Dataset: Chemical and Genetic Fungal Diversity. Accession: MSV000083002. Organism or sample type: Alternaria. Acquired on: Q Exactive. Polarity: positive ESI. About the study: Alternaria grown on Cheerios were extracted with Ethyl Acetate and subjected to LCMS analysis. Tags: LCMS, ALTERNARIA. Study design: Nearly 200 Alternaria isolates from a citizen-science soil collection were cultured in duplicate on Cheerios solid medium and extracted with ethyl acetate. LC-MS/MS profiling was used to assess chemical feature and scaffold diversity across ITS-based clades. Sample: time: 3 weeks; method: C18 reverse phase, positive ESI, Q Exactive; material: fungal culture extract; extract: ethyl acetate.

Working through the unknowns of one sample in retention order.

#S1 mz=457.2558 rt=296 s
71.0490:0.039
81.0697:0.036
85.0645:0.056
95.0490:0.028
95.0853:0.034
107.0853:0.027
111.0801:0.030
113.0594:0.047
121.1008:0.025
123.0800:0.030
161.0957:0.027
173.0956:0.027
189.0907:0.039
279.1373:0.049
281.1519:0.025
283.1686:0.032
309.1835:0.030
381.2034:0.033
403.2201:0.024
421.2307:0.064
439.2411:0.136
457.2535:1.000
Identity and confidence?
C25H38NaO6+; most likely C25H38O6 as [M+Na]+. No structure assigned. A better scan would help confirm this. Estimated probability 0.78.
Structure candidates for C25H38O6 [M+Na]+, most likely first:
  CC(C)=CCCC(C)(O)C(O)CCC(C)=CCC1(C)C(=O)C(C)=C(O)C(C(=O)O)=C1C (in silico), p=0.05
  CC(=CCC1(C)C(=O)C(C)=C(O)C(C(=O)O)=C1C)CCC=C(C)CCC(O)C(C)(C)O (in silico), p=0.05
  not listed, p=0.90
Assigned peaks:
  457.2535 precursor
  283.1686 C19H23O2+
  189.0907 C12H13O2+
  173.0956 C12H13O+
  161.0957 C11H13O+
  123.0800 C8H11O+
  121.1008 C9H13+
  113.0594 C6H9O2+
  111.0801 C7H11O+
  107.0853 C8H11+
  95.0853 C7H11+
  95.0490 C6H7O+
  85.0645 C5H9O+
  81.0697 C6H9+
  71.0490 C4H7O+

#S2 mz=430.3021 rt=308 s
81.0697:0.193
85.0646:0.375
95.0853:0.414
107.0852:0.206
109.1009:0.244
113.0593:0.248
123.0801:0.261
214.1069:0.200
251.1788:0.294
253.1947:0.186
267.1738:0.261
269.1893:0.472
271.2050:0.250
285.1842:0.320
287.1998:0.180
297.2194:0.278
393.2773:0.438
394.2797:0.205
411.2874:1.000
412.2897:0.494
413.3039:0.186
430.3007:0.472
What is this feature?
Ion formula probably C20H40N5O5+. The call may need more than this one scan. Estimated probability 0.55.
Assigned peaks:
  430.3007 precursor
  297.2194 C19H27N3+•
  214.1069 C10H16NO4+
  123.0801 C8H11O+
  113.0593 C6H9O2+
  109.1009 C8H13+
  107.0852 C8H11+
  95.0853 C7H11+
  85.0646 C5H9O+
  81.0697 C6H9+

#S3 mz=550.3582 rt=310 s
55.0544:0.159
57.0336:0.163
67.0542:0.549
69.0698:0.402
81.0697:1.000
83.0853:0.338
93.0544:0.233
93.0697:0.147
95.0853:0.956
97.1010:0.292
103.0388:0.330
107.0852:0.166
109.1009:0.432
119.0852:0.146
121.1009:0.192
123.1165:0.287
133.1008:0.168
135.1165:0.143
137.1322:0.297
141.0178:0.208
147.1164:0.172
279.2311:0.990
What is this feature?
Ion formula probably C27H52NO10+. This ion alone may not settle the call. Estimated probability 0.69.
Assigned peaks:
  279.2311 C18H31O2+
  147.1164 C11H15+
  141.0178 C6H5O4+
  137.1322 C10H17+
  135.1165 C10H15+
  133.1008 C10H13+
  123.1165 C9H15+
  121.1009 C9H13+
  119.0852 C9H11+
  109.1009 C8H13+
  107.0852 C8H11+
  103.0388 C4H7O3+
  97.1010 C7H13+
  95.0853 C7H11+
  93.0697 C7H9+
  93.0544 C3H9O3+
  83.0853 C6H11+
  81.0697 C6H9+
  69.0698 C5H9+
  67.0542 C5H7+
  57.0336 C3H5O+
  55.0544 C4H7+

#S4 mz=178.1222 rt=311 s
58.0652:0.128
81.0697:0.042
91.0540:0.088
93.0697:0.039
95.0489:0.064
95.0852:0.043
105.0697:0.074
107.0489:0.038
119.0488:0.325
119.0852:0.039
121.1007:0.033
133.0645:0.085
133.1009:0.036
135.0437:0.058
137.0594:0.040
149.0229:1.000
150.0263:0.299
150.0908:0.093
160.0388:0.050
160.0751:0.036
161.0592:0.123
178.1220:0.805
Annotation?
C11H16NO+; most likely C11H16NO as [M]+. No structure assigned.

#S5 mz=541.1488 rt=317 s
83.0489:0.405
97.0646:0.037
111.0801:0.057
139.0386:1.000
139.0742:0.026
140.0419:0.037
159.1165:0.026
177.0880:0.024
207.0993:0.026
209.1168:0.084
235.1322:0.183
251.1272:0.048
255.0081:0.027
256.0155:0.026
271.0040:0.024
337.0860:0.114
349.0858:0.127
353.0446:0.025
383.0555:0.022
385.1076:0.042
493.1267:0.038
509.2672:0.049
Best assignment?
Low-mass fragments fit 139.0386 C7H7O3+, 111.0801 C7H11O+, 83.0489 C5H7O+.

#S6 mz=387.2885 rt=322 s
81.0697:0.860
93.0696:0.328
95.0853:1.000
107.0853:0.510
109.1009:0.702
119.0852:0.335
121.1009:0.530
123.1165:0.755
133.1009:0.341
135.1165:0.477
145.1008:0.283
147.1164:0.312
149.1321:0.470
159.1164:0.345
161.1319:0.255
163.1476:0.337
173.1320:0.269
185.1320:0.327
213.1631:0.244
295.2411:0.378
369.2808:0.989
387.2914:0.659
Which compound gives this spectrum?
Low-mass fragments fit 173.1320 C13H17+, 163.1476 C12H19+, 161.1319 C12H17+, 159.1164 C12H15+, 149.1321 C11H17+, 147.1164 C11H15+, 145.1008 C11H13+, 135.1165 C10H15+, 133.1009 C10H13+, 123.1165 C9H15+, 121.1009 C9H13+, 119.0852 C9H11+, 109.1009 C8H13+, 107.0853 C8H11+, 95.0853 C7H11+, 93.0696 C7H9+, 81.0697 C6H9+.

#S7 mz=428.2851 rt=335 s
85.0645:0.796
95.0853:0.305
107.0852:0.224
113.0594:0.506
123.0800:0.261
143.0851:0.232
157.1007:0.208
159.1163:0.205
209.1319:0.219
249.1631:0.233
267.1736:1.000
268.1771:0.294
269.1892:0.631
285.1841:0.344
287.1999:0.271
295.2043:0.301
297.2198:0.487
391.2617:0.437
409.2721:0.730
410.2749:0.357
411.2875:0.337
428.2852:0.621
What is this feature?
Ion formula probably C27H39O4+. The selected precursor is its M+1 isotope peak. Estimated probability 0.86.

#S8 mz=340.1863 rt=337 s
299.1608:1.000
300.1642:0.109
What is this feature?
Candidate ion formulas, none certain: C17H30N3S2+ (score 0.26, explains 83%).

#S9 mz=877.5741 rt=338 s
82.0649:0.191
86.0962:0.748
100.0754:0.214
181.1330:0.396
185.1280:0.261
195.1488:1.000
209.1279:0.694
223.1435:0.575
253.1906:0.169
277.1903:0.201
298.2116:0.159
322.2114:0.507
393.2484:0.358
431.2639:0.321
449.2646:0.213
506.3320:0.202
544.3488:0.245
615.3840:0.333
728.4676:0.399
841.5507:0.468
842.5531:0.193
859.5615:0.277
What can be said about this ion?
Losses from the precursor: H2O to 859.5615. Low-mass fragments fit 100.0754 C5H10NO+, 86.0962 C5H12N+, 82.0649 C5H8N+. Often a marker: 86.0962 (leucine or isoleucine immonium); isomers are possible.

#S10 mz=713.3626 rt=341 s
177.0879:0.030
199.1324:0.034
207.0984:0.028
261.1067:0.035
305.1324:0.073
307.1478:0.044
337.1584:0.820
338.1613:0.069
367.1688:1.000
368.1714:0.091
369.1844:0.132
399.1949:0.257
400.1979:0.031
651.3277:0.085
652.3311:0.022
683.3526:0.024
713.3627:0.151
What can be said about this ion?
Candidate ion formulas, none certain: C38H53N2O11+ (score 0.10, explains 92%).

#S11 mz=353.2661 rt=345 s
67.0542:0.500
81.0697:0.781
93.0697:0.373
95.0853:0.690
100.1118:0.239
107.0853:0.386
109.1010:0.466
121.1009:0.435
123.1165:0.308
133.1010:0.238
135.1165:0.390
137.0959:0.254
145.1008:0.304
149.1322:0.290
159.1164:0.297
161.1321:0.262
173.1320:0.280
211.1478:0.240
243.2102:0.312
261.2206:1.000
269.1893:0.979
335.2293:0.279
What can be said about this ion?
Likely the lipid MG 18:3 (C21H36O4, [M+H]+). Estimated probability 0.90.
Assigned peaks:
  269.1893 C19H25O+ (C2H12O3 lost)
  261.2206 C18H29O+ (C3H8O3 lost)
  243.2102 C18H27+
  173.1320 C13H17+
  161.1321 C12H17+
  159.1164 C12H15+
  149.1322 C11H17+
  145.1008 C11H13+
  137.0959 C9H13O+
  135.1165 C10H15+
  133.1010 C10H13+
  123.1165 C9H15+
  121.1009 C9H13+
  109.1010 C8H13+
  107.0853 C8H11+
  95.0853 C7H11+
  93.0697 C7H9+
  81.0697 C6H9+
  67.0542 C5H7+

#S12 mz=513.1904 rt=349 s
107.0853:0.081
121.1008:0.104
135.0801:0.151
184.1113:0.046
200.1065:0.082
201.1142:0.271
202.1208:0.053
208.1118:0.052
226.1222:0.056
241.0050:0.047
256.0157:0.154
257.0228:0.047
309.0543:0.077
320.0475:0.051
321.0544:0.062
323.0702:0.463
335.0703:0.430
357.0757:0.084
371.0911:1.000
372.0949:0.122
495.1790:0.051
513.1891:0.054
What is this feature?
Low-mass fragments fit 135.0801 C9H11O+, 121.1008 C9H13+, 107.0853 C8H11+.

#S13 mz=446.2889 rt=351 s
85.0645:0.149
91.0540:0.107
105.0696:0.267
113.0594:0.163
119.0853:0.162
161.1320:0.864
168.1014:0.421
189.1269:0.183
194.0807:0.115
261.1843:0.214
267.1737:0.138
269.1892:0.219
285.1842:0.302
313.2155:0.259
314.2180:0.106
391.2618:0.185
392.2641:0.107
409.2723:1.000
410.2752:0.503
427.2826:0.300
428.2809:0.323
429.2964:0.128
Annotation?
C26H40NO5+; most likely C26H39NO5 as [M+H]+. No structure assigned. A better scan would help confirm this. Estimated probability 0.91.
Assigned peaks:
  313.2155 C21H29O2+
  285.1842 C19H25O2+
  269.1892 C19H25O+
  267.1737 C19H23O+
  261.1843 C17H25O2+
  194.0807 C10H12NO3+
  189.1269 C13H17O+
  168.1014 C9H14NO2+
  161.1320 C12H17+
  119.0853 C9H11+
  113.0594 C6H9O2+
  105.0696 C8H9+
  91.0540 C7H7+
  85.0645 C5H9O+

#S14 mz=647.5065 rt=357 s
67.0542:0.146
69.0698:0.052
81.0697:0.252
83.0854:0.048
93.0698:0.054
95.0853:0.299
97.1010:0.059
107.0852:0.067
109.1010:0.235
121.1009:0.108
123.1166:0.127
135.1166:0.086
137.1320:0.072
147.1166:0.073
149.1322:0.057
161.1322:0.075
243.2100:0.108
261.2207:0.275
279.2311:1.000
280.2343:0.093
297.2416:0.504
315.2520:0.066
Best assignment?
Candidate ion formulas, none certain: C36H71O9+ (score 0.81, explains 96%). The first would be C36H70O9 as [M+H]+. Assuming C36H71O9+: peaks explained: 315.2520 C18H35O4+, 297.2416 C18H33O3+, 279.2311 C18H31O2+, 261.2207 C18H29O+, 243.2100 C18H27+, 161.1322 C12H17+, 149.1322 C11H17+, 147.1166 C11H15+, 137.1320 C10H17+, 135.1166 C10H15+, 123.1166 C9H15+, 121.1009 C9H13+, 109.1010 C8H13+, 107.0852 C8H11+, 97.1010 C7H13+, 95.0853 C7H11+, 93.0698 C7H9+, 83.0854 C6H11+, 81.0697 C6H9+, 69.0698 C5H9+, 67.0542 C5H7+.

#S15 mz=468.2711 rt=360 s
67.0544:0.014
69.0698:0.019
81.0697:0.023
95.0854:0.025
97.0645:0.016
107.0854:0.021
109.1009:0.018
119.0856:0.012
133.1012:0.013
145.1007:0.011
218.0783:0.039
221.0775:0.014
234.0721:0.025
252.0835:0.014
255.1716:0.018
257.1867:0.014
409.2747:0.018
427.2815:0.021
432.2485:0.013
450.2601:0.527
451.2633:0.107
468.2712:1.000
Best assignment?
C26H39NNaO5+; most likely C26H39NO5 as [M+Na]+. No structure assigned. Estimated probability 0.83.
Assigned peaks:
  468.2712 precursor
  450.2601 C26H37NNaO4+ (H2O lost)
  234.0721 C10H13NNaO4+
  218.0783 C10H13NNaO3+
  107.0854 C8H11+
  95.0854 C7H11+
  81.0697 C6H9+

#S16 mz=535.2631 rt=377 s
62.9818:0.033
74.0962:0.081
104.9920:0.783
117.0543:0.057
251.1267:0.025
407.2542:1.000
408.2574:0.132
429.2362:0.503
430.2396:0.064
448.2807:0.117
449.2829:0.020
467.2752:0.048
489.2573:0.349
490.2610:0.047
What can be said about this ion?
Losses from the precursor: CH2O2 to 489.2573. Low-mass fragments fit 117.0543 C5H9O3+, 74.0962 C4H12N+.

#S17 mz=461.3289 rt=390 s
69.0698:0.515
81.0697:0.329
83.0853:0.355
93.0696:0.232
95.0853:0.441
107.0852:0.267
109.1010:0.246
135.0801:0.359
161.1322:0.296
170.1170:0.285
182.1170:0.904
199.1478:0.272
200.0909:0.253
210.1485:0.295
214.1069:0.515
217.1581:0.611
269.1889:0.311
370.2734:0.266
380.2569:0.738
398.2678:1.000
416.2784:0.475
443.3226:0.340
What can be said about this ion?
Low-mass fragments fit 170.1170 C9H16NO2+, 161.1322 C12H17+, 135.0801 C9H11O+, 109.1010 C8H13+, 107.0852 C8H11+, 95.0853 C7H11+, 93.0696 C7H9+, 83.0853 C6H11+, 81.0697 C6H9+, 69.0698 C5H9+.

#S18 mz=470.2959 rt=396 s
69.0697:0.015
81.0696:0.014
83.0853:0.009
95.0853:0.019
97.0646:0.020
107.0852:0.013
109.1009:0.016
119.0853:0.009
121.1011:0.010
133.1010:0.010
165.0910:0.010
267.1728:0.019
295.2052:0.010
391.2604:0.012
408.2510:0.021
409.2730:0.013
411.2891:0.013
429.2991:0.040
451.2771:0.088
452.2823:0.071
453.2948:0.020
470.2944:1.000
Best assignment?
Low-mass fragments fit 165.0910 C10H13O2+, 133.1010 C10H13+, 121.1011 C9H13+, 119.0853 C9H11+, 109.1009 C8H13+, 107.0852 C8H11+, 97.0646 C6H9O+, 95.0853 C7H11+, 83.0853 C6H11+, 81.0696 C6H9+, 69.0697 C5H9+.

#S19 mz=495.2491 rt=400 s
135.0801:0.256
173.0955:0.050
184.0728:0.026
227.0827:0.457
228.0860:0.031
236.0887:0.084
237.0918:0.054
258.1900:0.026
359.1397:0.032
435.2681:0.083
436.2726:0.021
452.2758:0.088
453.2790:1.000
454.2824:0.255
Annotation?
Composition C27H40ClO6+; not identified further. A better scan would help confirm this. Some main peaks are unassigned, so the spectrum may be mixed.

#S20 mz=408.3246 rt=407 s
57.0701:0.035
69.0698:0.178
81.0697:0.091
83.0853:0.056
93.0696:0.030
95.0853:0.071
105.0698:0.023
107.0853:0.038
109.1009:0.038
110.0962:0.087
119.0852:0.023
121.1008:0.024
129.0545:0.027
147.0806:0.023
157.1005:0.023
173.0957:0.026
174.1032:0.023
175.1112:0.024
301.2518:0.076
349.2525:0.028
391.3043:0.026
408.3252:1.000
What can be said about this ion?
Ion formula probably C28H42NO+. Estimated probability 0.59.
Assigned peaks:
  408.3252 precursor
  349.2525 C25H33O+ (C3H9N lost)
  301.2518 C21H33O+
  175.1112 C12H15O+
  174.1032 C12H14O+•
  173.0957 C12H13O+
  157.1005 C12H13+
  147.0806 C10H11O+
  121.1008 C9H13+
  119.0852 C9H11+
  110.0962 C7H12N+
  109.1009 C8H13+
  107.0853 C8H11+
  105.0698 C8H9+
  95.0853 C7H11+
  93.0696 C7H9+
  83.0853 C6H11+
  81.0697 C6H9+
  69.0698 C5H9+
  57.0701 C4H9+

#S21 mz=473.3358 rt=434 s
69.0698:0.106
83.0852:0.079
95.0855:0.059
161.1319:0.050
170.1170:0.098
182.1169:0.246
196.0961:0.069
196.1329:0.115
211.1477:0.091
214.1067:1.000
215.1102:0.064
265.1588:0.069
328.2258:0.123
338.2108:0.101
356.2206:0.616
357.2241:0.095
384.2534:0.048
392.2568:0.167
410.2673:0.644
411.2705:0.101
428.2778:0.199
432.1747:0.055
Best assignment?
Losses from the precursor: C2H7N to 428.2778. Candidate ion formulas, none certain: C28H45N2O4+ (score 0.51, explains 79%). Assuming C28H45N2O4+: main product ions: 428.2778 C26H38NO4+, 410.2673 C26H36NO3+, 392.2568 C26H34NO2+, 384.2534 C24H34NO3+, 356.2206 C22H30NO3+, 328.2258 C21H30NO2+, 214.1067 C10H16NO4+, 211.1477 C16H19+, 196.1329 C11H18NO2+, 196.0961 C10H14NO3+, 182.1169 C10H16NO2+, 170.1170 C9H16NO2+, 161.1319 C12H17+, 95.0855 C7H11+, 83.0852 C6H11+, 69.0698 C5H9+.

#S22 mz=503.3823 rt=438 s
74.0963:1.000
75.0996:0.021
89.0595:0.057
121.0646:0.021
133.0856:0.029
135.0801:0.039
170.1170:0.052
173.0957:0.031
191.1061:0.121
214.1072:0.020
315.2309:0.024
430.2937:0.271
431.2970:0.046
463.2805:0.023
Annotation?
Ion formula probably C30H51N2O4+. The call may need more than this one scan. Estimated probability 0.61.
Assigned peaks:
  430.2937 C26H40NO4+ (C4H11N lost)
  191.1061 C12H15O2+
  170.1170 C9H16NO2+
  74.0963 C4H12N+
